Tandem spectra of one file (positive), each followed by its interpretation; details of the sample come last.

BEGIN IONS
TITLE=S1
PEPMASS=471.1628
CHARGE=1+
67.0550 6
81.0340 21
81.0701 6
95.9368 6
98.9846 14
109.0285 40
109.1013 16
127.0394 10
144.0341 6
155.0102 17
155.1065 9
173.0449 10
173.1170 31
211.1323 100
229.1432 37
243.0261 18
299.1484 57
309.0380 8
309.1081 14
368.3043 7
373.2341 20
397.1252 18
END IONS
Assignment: Fragments with one fitting formula: 173.1170 C9H17O3+, 155.1065 C9H15O2+, 109.1013 C8H13+, 109.0285 C6H5O2+, 81.0701 C6H9+. Formula: undetermined. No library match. Elutes at 6.8 min.

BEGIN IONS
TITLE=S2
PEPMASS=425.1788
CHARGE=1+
59.0498 2 C3H7O+
81.0703 5 C6H9+
127.0000 13 C3H4NaO4+
185.0417 10 C6H10NaO5+
203.0517 1
227.0524 2 C8H12NaO6+
243.0470 4 C8H12NaO7+
245.0627 4 C8H14NaO7+
271.0413 3 C9H12NaO8+
287.0367 28 C9H12NaO9+
289.0523 39 C9H14NaO9+
321.1674 2 C16H26NaO5+
339.1771 2 C16H28NaO6+ (C3H2O3 lost)
381.1875 6 C18H30NaO7+ (CO2 lost)
425.1772 100 C19H30NaO9+ (precursor)
END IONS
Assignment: [M+Na]+ of C19H30O9; a weak lead is C=CC(C)(CCC=C(C)C)OC1OC(COC(=O)CC(=O)O)C(O)C(O)C1O or something close to it. Elutes at 6.2 min.
Possible structures for C19H30O9 [M+Na]+ (probability): C=CC(C)(CCC=C(C)C)OC1OC(COC(=O)CC(=O)O)C(O)C(O)C1O: 0.24; CC(C)=CCCC(C)=CCOC1OC(COC(=O)CC(=O)O)C(O)C(O)C1O: 0.16; not listed: 0.60

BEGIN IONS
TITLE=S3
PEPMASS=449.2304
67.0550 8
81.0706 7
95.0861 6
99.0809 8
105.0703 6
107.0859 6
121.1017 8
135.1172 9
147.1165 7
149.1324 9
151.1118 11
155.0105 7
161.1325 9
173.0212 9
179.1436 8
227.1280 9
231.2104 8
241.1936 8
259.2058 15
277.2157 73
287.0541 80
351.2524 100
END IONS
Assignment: Neutral losses: H3PO4 to 351.2524. Fragments with one fitting formula: 161.1325 C12H17+, 151.1118 C10H15O+, 149.1324 C11H17+, 147.1165 C11H15+, 135.1172 C10H15+, 107.0859 C8H11+, 105.0703 C8H9+. Formula: undetermined. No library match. Elutes at 6.5 min.

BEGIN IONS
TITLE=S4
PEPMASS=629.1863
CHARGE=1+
111.0447 5 C6H7O2+
131.0500 5 C9H7O+
135.0437 20 C8H7O2+
139.0386 40 C7H7O3+
147.0437 17 C9H7O2+
153.0546 5 C8H9O3+
163.0386 17 C9H7O3+
175.0389 22 C10H7O3+
181.0491 77 C9H9O4+
239.0697 29 C15H11O3+
257.0820 13
265.0497 10 C16H9O4+
267.0660 12 C16H11O4+
283.0593 46 C16H11O5+
285.0757 46 C16H13O5+
295.0607 11 C17H11O5+
301.0703 6 C16H13O6+
311.0541 100 C17H11O6+
329.0666 13
339.0496 45 C18H11O7+
339.1230 14 C20H19O5+
357.0595 36 C18H13O8+
END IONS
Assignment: Ion C31H33O14+, likely [M+H]+ of C31H32O14; structure open. Elutes at 5.7 min.

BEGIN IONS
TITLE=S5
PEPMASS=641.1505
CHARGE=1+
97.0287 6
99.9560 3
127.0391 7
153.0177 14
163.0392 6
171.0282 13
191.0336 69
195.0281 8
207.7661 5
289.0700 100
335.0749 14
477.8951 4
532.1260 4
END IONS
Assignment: Tentative formulas, best first: C31H29O15+ (score 0.86, explains 83%). Top candidate: [M+H]+ of C31H28O15. Under C31H29O15+: fragment formulas: 335.0749 C16H15O8+, 289.0700 C15H13O6+, 195.0281 C9H7O5+, 191.0336 C10H7O4+, 171.0282 C7H7O5+, 163.0392 C9H7O3+, 153.0177 C7H5O4+, 127.0391 C6H7O3+, 97.0287 C5H5O2+. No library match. Elutes at 5.8 min.

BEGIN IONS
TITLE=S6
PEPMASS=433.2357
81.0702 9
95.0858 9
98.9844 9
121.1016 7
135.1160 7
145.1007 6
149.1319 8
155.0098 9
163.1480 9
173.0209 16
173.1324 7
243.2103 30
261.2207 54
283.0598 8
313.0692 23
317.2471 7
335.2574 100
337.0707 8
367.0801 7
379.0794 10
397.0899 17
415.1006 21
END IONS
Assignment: Fragments with one fitting formula: 173.1324 C13H17+, 163.1480 C12H19+, 149.1319 C11H17+, 145.1007 C11H13+, 121.1016 C9H13+, 95.0858 C7H11+, 81.0702 C6H9+. Tentative formulas, best first: C21H38O7P+ (score 0.23, explains 64%). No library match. Elutes at 6.5 min.

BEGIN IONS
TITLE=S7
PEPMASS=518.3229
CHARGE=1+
61.9773 4
86.0968 14 C5H12N+
95.8733 5
104.1072 100 C5H14NO+
146.9818 11 C2H5NaO4P+
184.0732 21
459.2465 73 C21H41NaO7P+ (C3H9N lost)
518.3225 23 C24H50NNaO7P+ (precursor)
END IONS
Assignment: Likely the lipid LPC 16:0 (C24H50NO7P, [M+Na]+). Elutes at 6.9 min.

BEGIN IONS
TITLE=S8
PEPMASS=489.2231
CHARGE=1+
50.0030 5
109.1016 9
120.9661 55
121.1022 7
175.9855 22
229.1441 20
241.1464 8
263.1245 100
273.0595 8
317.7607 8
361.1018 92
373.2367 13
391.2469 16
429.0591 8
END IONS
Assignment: Neutral losses: H3PO4 to 391.2469. Fragments with one fitting formula: 109.1016 C8H13+. Formula: undetermined. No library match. Elutes at 6.5 min.

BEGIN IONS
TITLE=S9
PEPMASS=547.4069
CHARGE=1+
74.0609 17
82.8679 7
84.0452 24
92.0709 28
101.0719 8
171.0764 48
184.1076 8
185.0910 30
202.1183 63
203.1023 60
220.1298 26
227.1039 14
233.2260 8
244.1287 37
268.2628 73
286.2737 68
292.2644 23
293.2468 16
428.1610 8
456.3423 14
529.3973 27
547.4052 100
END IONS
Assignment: Neutral losses: H2O to 529.3973, C3H9NO2 to 456.3423. Fragments with one fitting formula: 171.0764 C7H11N2O3+, 92.0709 C3H10NO2+. Formula: undetermined. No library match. Elutes at 6.4 min.

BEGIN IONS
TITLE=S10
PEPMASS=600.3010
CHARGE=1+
67.9863 4
95.0861 5 C7H11+
105.0184 6 C3H5O4+
108.1326 5
109.1010 9 C8H13+
127.0391 6 C6H7O3+
135.1169 7 C10H15+
163.1113 8 C11H15O+
201.8127 5
243.2102 14 C18H27+
253.1943 7 C19H25+
268.1536 6 C14H22NO4+
271.2056 23 C19H27O+
289.2152 6 C19H29O2+
299.2007 10 C20H27O2+
317.2106 100 C20H29O3+
366.3069 5
END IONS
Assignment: Ion formula probably C29H46NO12+. Elutes at 6.7 min.

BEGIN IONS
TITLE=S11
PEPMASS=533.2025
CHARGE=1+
85.0286 11 C4H5O2+
107.0490 6 C7H7O+
161.0595 11 C10H9O2+
167.0699 100 C9H11O3+
175.0753 50 C11H11O2+
187.0749 26 C12H11O2+
191.0701 16 C11H11O3+
193.0861 28 C11H13O3+
199.0748 18 C13H11O2+
289.0857 15 C19H13O3+
293.1160 9
309.1107 14
321.1111 23 C20H17O4+
341.1380 26 C20H21O5+
353.1380 37 C21H21O5+
508.9014 6
END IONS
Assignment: [M+H-H2O]+ of C27H34O12; a weak lead is COc1cc(C2Oc3c(OC)cc(C=CCO)cc3C2COC2OC(CO)C(O)C(O)C2O)cc(OC)c1O or something close to it. Class: 2-arylbenzofuran flavonoids. Elutes at 6.6 min.

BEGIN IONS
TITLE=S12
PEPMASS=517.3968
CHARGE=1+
62.0607 5 C2H8NO+
74.0605 13 C3H8NO+
84.0448 15 C4H6NO+
101.0711 5 C4H9N2O+
143.0812 14 C6H11N2O2+
155.0809 4 C7H11N2O2+
171.0761 74 C7H11N2O3+
172.1078 67 C7H14N3O2+
173.0918 72 C7H13N2O3+
190.1183 36 C7H16N3O3+
214.1180 22 C9H16N3O3+
250.2514 8
251.2362 7 C17H31O+
268.2628 60 C17H34NO+
269.2473 6 C17H33O2+
286.2734 50 C17H36NO2+
292.2625 24 C19H34NO+
293.2465 19 C19H33O2+
310.2735 9 C19H36NO2+
456.3434 10 C24H46N3O5+ (C2H7NO lost)
499.3831 14
517.3952 100 C26H53N4O6+ (precursor)
END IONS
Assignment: Ion formula probably C26H53N4O6+. Elutes at 6.5 min.

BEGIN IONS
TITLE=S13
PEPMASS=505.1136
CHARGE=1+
135.0439 8 C8H7O2+
139.0387 16 C7H7O3+
153.1822 4
181.0489 12 C9H9O4+
191.0338 9 C10H7O4+
198.8485 4
251.0691 7 C16H11O3+
261.0537 7 C17H9O3+
263.0700 7 C17H11O3+
279.0645 68 C17H11O4+
297.0753 18 C17H13O5+
297.1051 4
307.0595 100 C18H11O5+
END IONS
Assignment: Ion formula probably C27H21O10+. A better scan would help confirm this. Elutes at 5.9 min.

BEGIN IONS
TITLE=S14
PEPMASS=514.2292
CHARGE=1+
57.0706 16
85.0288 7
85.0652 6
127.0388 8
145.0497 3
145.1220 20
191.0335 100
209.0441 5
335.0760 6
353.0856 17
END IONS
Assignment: Fragments with one fitting formula: 145.1220 C8H17O2+, 127.0388 C6H7O3+, 85.0288 C4H5O2+. Tentative formulas, best first: C24H36NO11+ (score 0.15, explains 62%). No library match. Elutes at 6.1 min.

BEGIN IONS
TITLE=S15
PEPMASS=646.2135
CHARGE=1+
111.0444 6 C6H7O2+
135.0440 14 C8H7O2+
139.0387 30 C7H7O3+
147.0440 11 C9H7O2+
153.0544 5 C8H9O3+
163.0384 10 C9H7O3+
175.0388 18 C10H7O3+
181.0492 100 C9H9O4+
239.0697 20 C15H11O3+
257.0802 7 C15H13O4+
265.0499 7 C16H9O4+
267.0646 10 C16H11O4+
283.0597 32 C16H11O5+
285.0751 39 C16H13O5+
295.0603 8 C17H11O5+
311.0545 94 C17H11O6+
329.0647 17 C17H13O7+
339.0496 57 C18H11O7+
339.1162 9 C27H15+
357.0597 58 C18H13O8+
375.0696 4
413.1221 15 C22H21O8+
END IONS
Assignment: Ion formula probably C31H36NO14+. Another ion of the same compound would help confirm this. Elutes at 5.8 min.

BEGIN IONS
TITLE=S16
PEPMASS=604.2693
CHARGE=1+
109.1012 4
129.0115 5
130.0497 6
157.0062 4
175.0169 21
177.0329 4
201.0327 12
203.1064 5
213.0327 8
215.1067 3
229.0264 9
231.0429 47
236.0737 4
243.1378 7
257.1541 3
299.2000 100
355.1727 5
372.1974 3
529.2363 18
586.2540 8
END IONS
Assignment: Neutral losses: C2H5NO2 to 529.2363. Fragments with one fitting formula: 130.0497 C5H8NO3+. Formula: undetermined. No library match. Elutes at 5.9 min.

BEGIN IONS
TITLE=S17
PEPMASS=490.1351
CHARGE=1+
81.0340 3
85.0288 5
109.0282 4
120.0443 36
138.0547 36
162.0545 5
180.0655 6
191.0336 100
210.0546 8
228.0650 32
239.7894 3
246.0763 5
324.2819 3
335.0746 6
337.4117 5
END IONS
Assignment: Fragments with one fitting formula: 138.0547 C7H8NO2+. Tentative formulas, best first: C18H29NNaO11S+ (score 0.20, explains 84%). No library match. Elutes at 5.8 min.

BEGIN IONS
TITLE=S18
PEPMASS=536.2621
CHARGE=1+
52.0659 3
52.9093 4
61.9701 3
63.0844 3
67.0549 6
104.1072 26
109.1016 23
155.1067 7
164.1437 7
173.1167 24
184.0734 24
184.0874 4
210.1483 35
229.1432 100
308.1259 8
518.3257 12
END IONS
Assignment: Fragments with one fitting formula: 173.1167 C9H17O3+, 164.1437 C11H18N+, 155.1067 C9H15O2+, 109.1016 C8H13+, 104.1072 C5H14NO+. Tentative formulas, best first: C24H43NO10P+ (score 0.49, explains 74%); C29H39NNaO7+ (score 0.18, explains 74%). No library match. Elutes at 6.9 min.

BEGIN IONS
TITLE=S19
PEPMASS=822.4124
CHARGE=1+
81.0703 100 C6H9+
95.0858 10 C7H11+
127.0390 14 C6H7O3+
137.1323 93 C10H17+
145.0494 16 C6H9O4+
154.1584 4 C10H20N+
195.0084 3
195.0287 3
231.0500 17 C9H11O7+
249.0603 23 C9H13O8+
351.3441 4
366.1550 4
611.3728 4
END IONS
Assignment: Ion formula probably C38H64NO18+. Elutes at 6.2 min.

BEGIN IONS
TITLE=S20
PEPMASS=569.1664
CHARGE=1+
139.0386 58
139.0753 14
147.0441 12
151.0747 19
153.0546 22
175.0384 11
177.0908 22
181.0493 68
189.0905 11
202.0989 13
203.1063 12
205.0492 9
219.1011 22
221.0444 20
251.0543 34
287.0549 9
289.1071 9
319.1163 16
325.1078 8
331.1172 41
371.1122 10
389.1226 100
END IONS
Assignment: Fragments with one fitting formula: 153.0546 C8H9O3+, 139.0753 C8H11O2+, 139.0386 C7H7O3+. Tentative formulas, best first: C29H29O12+ (score 0.27, explains 91%). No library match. Elutes at 6.0 min.

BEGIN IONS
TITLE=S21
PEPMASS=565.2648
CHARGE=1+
73.0253 4
74.9046 4
85.0290 9 C4H5O2+
127.0385 7 C6H7O3+
242.0665 5
243.2108 6 C18H27+
253.1946 68 C19H25+
271.2046 100 C19H27O+
299.2003 23 C20H27O2+
311.0526 7
491.0975 8
560.7952 5
END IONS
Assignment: Ion formula probably C29H41O11+. Elutes at 6.2 min.

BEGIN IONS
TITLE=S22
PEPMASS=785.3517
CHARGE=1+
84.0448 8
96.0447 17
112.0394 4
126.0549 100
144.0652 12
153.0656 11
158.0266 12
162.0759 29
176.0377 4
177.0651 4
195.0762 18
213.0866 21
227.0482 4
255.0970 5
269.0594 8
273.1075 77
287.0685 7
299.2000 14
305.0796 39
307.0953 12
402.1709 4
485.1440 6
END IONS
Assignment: Fragments with one fitting formula: 162.0759 C6H12NO4+, 153.0656 C7H9N2O2+, 144.0652 C6H10NO3+, 126.0549 C6H8NO2+, 96.0447 C5H6NO+, 84.0448 C4H6NO+. Formula: undetermined. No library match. Elutes at 6.1 min.

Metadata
Sample origin: Plectranthus bipinnatus
Mass spectrometer: Orbitrap Fusion
Sample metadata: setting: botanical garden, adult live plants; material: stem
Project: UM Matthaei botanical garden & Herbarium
